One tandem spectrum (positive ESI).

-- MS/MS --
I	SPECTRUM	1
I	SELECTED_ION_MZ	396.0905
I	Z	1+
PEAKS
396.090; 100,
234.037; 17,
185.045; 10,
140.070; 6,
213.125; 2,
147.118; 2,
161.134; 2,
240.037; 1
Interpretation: Ion formula probably C15H19NNaO10+. This scan alone may not settle the call. Eluted at 74 s.
Ranked candidates for C15H19NO10 [M+Na]+: 0.19 DIMBOA + O-Hex, COc1ccc2c(c1)OC(OC1OC(CO)C(O)C(O)C1O)C(=O)N2O | 0.81 none of these
Peaks: m/z 396.090 C15H19NNaO10+ precursor | m/z 234.037 C9H9NNaO5+ | m/z 185.045 C8H9O5+ | m/z 147.118 C11H15+ | m/z 140.070 C7H10NO2+

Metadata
Sample origin: Zea mays
Instrument: Q-Exactive
Preparation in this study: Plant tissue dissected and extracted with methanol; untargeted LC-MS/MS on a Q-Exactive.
Treatment: untreated control
Material: corn plant tissue
Extract: methanol
Project: Corn-Bacillus Interaction V
Keywords: Metabolomics, LC-MS/MS, Corn, Plant Microbe interaction
